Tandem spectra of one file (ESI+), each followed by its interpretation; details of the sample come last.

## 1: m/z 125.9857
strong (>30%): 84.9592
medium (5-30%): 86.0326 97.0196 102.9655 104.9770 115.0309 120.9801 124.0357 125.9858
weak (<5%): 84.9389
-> Likely calcium adduct ion: CaC3H4NO2+. Eluted at 0.8 min.

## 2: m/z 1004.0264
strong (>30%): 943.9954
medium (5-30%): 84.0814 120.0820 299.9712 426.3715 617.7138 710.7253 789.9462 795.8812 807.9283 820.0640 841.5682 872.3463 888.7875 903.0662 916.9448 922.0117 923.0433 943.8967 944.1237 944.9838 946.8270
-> No formula scored well. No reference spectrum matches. Eluted at 0.6 min.

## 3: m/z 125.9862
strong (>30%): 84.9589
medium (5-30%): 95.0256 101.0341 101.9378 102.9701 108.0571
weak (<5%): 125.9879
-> Likely calcium adduct ion: CaC3H4NO2+. A better scan would help confirm this. Eluted at 0.9 min.

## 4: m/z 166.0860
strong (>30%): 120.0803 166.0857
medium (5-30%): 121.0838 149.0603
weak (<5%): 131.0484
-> Composition C9H12NO2+; not identified further. Eluted at 0.6 min.
Possible structures (probability): Cinnamic acid, O=C(O)C=Cc1ccccc1 as [M+NH4]+: 0.30; Phenylalanine, NC(Cc1ccccc1)C(=O)O as [M+H]+: 0.08; none of these: 0.62
Peak assignments: 166.0857 = C9H12NO2+ precursor; 149.0603 = C9H9O2+ (NH3 lost); 131.0484 = C9H7O+ (H2O + NH3 lost); 120.0803 = C8H10N+ (CH2O2 lost)

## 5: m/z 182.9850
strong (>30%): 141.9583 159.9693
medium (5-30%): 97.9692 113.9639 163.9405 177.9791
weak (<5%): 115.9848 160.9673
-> Likely inorganic or metal-containing ion. Eluted at 1.1 min.

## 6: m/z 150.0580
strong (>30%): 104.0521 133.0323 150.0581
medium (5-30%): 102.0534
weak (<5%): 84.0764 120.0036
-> [M+H]+ of C5H11NO2S, probably Methionine, CSCCC(N)C(=O)O. A better scan would help confirm this. Eluted at 0.3 min.
Possible structures for C5H11NO2S [M+H]+ (probability): Methionine, CSCCC(N)C(=O)O: 0.78; none of these: 0.22
Peak assignments: 150.0581 = C5H12NO2S+ precursor; 133.0323 = C5H9O2S+ (NH3 lost); 104.0521 = C4H10NS+ (CH2O2 lost)

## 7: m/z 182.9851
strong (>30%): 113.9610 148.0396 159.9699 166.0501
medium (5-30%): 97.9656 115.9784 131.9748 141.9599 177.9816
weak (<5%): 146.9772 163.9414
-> Likely inorganic or metal-containing ion. Eluted at 0.6 min.

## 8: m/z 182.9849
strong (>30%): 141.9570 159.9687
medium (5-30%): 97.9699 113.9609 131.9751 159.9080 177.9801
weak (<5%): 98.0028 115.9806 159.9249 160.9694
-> Likely inorganic or metal-containing ion. Eluted at 1.0 min.

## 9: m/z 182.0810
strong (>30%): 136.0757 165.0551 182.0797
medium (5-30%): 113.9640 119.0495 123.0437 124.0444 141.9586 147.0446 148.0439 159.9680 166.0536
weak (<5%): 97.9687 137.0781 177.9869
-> Neutral losses: NH3 to 165.0551, H2O + NH3 to 147.0446, CH2O2 to 136.0757. Formula candidates: C9H12NO3+, score 0.89. Top candidate: [M+H]+ of C9H11NO3. If C9H12NO3+: fragment formulas: 165.0551 C9H9O3+, 147.0446 C9H7O2+, 136.0757 C8H10NO+, 123.0437 C7H7O2+, 119.0495 C8H7O+. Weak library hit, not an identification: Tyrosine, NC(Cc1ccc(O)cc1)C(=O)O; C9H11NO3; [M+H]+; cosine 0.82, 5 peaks. Eluted at 0.4 min.

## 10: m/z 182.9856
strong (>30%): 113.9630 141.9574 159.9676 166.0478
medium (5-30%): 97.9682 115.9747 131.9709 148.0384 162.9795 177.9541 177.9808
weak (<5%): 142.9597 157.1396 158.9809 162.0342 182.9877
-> Likely inorganic or metal-containing ion. Eluted at 0.6 min.

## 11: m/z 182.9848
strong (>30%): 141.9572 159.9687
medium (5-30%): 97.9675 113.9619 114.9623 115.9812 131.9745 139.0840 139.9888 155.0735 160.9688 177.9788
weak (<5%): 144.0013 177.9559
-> Likely inorganic or metal-containing ion. Eluted at 0.9 min.

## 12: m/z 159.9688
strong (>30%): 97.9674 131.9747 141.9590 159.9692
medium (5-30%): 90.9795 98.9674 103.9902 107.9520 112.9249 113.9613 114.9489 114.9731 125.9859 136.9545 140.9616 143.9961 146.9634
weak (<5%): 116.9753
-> Best ion formula, uncertain: C4H2NO4S+. The call may need more than this one scan. Eluted at 1.0 min.

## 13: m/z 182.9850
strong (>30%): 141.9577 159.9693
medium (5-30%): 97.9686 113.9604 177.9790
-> Likely inorganic or metal-containing ion. Eluted at 1.1 min.

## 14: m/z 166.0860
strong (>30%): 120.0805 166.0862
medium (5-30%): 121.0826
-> Tentatively Phenylalanine, NC(Cc1ccccc1)C(=O)O (C9H11NO2, [M+H]+). A better scan would help confirm this. Eluted at 0.8 min.
Possible structures for C9H11NO2 [M+H]+ (probability): Phenylalanine, NC(Cc1ccccc1)C(=O)O: 0.57; none of these: 0.43
Peak assignments: 166.0862 = C9H12NO2+ precursor; 120.0805 = C8H10N+ (CH2O2 lost)

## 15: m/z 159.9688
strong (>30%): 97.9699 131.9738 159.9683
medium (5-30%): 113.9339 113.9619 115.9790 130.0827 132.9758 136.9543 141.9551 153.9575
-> Likely inorganic or metal-containing ion. Eluted at 1.0 min.

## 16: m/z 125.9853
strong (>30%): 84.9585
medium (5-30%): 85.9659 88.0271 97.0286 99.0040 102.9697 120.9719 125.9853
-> Likely calcium adduct ion: CaC3H4NO2+. A better scan would help confirm this. Eluted at 0.8 min.

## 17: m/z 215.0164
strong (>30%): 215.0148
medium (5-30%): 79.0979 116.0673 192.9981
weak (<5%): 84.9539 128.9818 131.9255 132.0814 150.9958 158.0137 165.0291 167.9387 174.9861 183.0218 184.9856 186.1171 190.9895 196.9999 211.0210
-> Composition C6H8NaO7+; not identified further. This ion alone may not settle the call. Eluted at 0.4 min.

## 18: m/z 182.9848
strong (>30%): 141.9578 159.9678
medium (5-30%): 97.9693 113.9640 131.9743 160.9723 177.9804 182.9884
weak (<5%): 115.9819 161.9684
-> Likely inorganic or metal-containing ion. Eluted at 1.1 min.

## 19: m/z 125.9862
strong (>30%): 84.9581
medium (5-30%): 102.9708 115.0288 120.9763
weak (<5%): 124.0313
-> Likely inorganic or metal-containing ion. Eluted at 0.8 min.

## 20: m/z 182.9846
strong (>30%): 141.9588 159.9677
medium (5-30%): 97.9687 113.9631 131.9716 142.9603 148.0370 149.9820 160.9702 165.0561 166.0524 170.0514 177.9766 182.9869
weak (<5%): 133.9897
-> Likely inorganic or metal-containing ion. Eluted at 0.5 min.

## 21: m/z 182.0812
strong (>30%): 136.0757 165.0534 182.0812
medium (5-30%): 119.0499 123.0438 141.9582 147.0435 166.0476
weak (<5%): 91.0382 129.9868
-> [M+H]+ of C9H11NO3: Tyrosine, NC(Cc1ccc(O)cc1)C(=O)O. A better scan would help confirm this. Eluted at 0.3 min.
Possible structures for C9H11NO3 [M+H]+ (probability): Tyrosine, NC(Cc1ccc(O)cc1)C(=O)O: 0.91; none of these: 0.09
Peak assignments: 182.0812 = C9H12NO3+ precursor; 147.0435 = C9H7O2+ (H2O + NH3 lost); 136.0757 = C8H10NO+ tyrosine immonium; 123.0438 = C7H7O2+ (C2H5NO lost); 119.0499 = C8H7O+ (CH5NO2 lost); 91.0382 = C3H7O3+ (C6H5N lost)

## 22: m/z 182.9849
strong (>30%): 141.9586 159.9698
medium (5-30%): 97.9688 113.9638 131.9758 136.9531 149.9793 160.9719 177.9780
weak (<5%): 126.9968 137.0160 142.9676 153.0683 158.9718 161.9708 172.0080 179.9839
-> Likely inorganic or metal-containing ion. Eluted at 1.2 min.

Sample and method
Sample origin: Mus musculus
Acquired on: maXis
Preparation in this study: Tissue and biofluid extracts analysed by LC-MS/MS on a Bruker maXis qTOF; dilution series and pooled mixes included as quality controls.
Treatment: poly I:C, no Streptococcus
Material: fluid
Study: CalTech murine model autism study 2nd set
